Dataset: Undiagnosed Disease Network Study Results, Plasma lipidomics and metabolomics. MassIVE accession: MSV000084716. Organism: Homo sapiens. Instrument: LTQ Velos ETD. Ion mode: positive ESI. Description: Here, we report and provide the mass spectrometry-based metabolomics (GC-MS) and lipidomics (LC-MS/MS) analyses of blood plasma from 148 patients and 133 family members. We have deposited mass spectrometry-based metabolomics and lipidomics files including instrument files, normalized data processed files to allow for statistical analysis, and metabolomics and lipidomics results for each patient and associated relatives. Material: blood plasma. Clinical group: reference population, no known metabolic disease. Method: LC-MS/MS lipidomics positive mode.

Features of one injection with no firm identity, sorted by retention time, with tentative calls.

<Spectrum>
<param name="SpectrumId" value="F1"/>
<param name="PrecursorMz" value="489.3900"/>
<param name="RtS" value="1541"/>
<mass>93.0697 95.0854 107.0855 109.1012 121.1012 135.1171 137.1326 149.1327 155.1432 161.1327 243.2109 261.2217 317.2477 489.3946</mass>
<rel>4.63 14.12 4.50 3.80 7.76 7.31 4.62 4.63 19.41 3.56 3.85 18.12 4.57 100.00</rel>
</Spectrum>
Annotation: By mass alone: 161.1327 C12H17+, 155.1432 C10H19O+, 149.1327 C11H17+, 137.1326 C10H17+, 135.1171 C10H15+, 121.1012 C9H13+, 109.1012 C8H13+, 107.0855 C8H11+, 95.0854 C7H11+, 93.0697 C7H9+. Formula candidates: C26H53N2O6+ 0.41. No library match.

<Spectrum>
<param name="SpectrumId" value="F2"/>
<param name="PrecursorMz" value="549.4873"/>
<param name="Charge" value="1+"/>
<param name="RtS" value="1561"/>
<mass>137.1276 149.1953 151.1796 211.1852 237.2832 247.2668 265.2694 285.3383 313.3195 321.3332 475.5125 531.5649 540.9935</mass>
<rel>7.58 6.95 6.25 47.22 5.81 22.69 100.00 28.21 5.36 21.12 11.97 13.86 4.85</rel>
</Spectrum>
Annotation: Composition C35H65O4+; not identified further. A better scan would help confirm this.

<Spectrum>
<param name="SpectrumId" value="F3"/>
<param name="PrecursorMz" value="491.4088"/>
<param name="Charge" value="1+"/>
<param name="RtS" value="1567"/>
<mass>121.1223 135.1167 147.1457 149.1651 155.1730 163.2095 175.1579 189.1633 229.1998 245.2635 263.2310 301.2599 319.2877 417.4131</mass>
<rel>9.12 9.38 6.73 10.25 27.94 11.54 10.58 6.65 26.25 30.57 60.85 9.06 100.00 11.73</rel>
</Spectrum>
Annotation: Composition C31H55O4+; not identified further. A better scan would help confirm this.

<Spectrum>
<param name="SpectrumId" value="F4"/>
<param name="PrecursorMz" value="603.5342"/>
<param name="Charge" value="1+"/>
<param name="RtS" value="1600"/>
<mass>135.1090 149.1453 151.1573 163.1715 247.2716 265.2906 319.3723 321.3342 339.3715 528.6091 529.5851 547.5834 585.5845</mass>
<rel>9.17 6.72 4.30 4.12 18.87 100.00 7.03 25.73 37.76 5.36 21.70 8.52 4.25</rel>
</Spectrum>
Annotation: Composition C39H71O4+; not identified further. A better scan would help confirm this.

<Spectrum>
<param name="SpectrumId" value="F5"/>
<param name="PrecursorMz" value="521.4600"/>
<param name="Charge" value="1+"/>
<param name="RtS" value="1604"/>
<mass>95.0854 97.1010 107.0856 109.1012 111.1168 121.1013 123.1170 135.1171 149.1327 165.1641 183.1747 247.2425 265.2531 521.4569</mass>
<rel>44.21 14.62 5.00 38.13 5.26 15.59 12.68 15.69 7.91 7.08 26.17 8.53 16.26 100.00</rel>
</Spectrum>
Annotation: By mass alone: 165.1641 C12H21+, 149.1327 C11H17+, 135.1171 C10H15+, 123.1170 C9H15+, 121.1013 C9H13+, 111.1168 C8H15+, 109.1012 C8H13+, 107.0856 C8H11+, 97.1010 C7H13+, 95.0854 C7H11+. Formula: undetermined. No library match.

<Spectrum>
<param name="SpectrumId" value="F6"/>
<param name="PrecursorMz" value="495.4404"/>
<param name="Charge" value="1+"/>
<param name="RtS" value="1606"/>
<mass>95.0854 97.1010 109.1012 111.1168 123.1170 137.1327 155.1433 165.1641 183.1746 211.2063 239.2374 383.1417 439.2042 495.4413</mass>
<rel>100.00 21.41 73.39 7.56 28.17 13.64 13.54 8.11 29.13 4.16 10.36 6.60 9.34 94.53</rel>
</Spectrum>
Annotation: Best ion formula, uncertain: C31H59O4+.
Annotated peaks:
- 95.0854 C7H11+
- 97.1010 C7H13+
- 109.1012 C8H13+
- 111.1168 C8H15+
- 123.1170 C9H15+
- 137.1327 C10H17+
- 155.1433 C10H19O+
- 165.1641 C12H21+
- 183.1746 C12H23O+
- 211.2063 C14H27O+
- 239.2374 C16H31O+
- 495.4413 C31H59O4+ (precursor)

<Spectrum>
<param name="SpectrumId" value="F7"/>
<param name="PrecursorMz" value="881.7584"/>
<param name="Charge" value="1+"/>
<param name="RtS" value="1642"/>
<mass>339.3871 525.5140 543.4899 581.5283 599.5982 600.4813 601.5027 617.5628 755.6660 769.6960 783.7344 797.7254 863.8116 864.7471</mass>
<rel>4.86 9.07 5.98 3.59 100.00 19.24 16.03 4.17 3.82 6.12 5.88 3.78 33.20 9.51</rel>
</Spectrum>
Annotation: Best ion formula, uncertain: C57H101O6+.
Annotated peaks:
- 599.5982 C38H79O4+
- 783.7344 C56H95O+ (CH6O5 lost)

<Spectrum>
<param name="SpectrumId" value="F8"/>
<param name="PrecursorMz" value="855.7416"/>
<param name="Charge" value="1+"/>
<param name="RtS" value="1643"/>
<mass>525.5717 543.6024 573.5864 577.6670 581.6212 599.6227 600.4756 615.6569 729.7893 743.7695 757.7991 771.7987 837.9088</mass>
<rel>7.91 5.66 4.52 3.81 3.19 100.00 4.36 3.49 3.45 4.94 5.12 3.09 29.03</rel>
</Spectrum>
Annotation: Best ion formula, uncertain: C55H99O6+. This ion alone may not settle the call.

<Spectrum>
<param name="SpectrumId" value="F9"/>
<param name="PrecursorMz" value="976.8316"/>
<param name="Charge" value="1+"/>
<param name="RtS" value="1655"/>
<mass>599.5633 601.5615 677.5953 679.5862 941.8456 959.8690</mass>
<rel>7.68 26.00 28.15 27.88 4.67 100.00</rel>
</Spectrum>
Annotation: Best ion formula, uncertain: C63H110NO6+. Some main peaks are unassigned, so the spectrum may be mixed.

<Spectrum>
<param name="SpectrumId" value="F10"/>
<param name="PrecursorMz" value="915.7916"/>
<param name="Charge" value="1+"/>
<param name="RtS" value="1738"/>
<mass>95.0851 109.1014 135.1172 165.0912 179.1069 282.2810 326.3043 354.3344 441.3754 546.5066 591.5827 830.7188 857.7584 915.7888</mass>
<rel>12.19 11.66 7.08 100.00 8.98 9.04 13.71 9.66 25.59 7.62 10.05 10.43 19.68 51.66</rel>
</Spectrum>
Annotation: By mass alone: 135.1172 C10H15+, 109.1014 C8H13+, 95.0851 C7H11+. Formula: undetermined. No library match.
